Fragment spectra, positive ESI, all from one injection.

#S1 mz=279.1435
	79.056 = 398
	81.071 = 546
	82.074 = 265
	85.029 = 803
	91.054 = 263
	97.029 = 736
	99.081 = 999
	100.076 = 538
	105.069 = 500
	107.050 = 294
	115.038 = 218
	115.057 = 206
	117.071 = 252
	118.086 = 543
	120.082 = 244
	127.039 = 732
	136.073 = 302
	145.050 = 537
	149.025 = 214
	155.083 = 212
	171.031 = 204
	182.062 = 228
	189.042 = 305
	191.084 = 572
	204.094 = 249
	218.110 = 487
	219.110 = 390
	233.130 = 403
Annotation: Neutral losses: C6H12O6 to 99.081. Low-mass fragments fit 118.086 C5H12NO2+, 100.076 C5H10NO+, 99.081 C6H11O+, 97.029 C5H5O2+, 91.054 C7H7+, 85.029 C4H5O2+. Commonly read as 91.054 (benzyl or tropylium), though other structures fit. tR 50 s.

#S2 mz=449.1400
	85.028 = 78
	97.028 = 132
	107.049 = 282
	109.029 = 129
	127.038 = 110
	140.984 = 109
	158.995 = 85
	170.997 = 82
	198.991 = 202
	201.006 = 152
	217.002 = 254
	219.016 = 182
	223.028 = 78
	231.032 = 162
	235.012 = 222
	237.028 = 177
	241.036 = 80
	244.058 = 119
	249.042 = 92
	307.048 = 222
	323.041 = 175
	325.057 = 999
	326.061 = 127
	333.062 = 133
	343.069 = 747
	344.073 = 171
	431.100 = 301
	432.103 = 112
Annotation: Low-mass fragments fit 109.029 C6H5O2+, 107.049 C7H7O+, 97.028 C5H5O2+, 85.028 C4H5O2+. tR 52 s.

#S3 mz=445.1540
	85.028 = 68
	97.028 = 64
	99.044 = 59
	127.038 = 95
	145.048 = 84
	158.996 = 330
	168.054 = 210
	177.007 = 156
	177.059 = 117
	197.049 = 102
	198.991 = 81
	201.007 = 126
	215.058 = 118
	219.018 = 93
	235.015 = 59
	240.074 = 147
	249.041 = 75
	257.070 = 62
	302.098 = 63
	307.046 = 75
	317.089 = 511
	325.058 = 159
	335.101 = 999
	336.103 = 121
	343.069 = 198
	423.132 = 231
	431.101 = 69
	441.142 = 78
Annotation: Low-mass fragments fit 99.044 C5H7O2+, 97.028 C5H5O2+, 85.028 C4H5O2+. tR 53 s.

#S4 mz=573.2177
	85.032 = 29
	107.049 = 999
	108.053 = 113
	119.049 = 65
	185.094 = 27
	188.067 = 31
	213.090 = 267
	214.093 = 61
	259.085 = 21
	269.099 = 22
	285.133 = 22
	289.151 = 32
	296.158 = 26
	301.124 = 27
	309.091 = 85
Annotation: Tentative composition C26H37O14+. (p = 0.79). tR 57 s.
Annotated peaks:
107.049 = C7H7O+
119.049 = C8H7O+
213.090 = C14H13O2+
309.091 = C22H13O2+

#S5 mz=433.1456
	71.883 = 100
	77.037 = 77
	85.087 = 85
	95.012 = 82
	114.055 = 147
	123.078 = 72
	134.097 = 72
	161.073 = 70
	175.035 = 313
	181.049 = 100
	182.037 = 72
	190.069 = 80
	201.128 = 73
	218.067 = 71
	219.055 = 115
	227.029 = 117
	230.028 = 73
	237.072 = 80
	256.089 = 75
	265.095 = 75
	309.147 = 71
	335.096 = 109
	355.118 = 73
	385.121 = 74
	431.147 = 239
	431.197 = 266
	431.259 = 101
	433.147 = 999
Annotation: Low-mass fragments fit 134.097 C9H12N+, 114.055 C5H8NO2+, 95.012 C5H3O2+. tR 59 s.

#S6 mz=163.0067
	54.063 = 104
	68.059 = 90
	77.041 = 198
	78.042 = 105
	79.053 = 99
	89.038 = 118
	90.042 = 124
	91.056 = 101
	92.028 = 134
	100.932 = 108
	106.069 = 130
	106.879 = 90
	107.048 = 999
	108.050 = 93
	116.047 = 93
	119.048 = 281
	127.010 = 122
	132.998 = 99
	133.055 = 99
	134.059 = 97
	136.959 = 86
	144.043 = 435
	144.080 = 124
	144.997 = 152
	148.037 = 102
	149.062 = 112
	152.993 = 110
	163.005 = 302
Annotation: Neutral losses: H2O to 144.997. Low-mass fragments fit 89.038 C7H5+. tR 68 s.

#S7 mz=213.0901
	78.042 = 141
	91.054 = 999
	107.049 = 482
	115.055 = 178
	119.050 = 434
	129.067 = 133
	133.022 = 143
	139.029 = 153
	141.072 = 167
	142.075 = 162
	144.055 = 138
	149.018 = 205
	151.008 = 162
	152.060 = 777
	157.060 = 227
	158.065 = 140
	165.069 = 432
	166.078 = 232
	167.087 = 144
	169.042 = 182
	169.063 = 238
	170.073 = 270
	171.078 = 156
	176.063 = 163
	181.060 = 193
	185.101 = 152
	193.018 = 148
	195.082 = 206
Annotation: Tentative composition C14H13O2+. Some main peaks are unassigned, so the spectrum may be mixed. tR 69 s.

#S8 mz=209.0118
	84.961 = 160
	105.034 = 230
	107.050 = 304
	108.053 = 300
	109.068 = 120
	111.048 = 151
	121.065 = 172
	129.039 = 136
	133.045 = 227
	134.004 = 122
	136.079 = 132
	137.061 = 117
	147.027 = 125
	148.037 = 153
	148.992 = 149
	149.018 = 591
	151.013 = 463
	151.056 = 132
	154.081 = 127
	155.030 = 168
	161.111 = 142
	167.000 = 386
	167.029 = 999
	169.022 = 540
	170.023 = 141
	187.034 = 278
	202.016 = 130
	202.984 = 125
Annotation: Not annotated. tR 69 s.

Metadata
Source: Mus musculus
Acquired on: maXis
Treatment stage: Treatment
Treatment: 2FL in drinking water
Time: day of treatment: d7
Material: feces
Method: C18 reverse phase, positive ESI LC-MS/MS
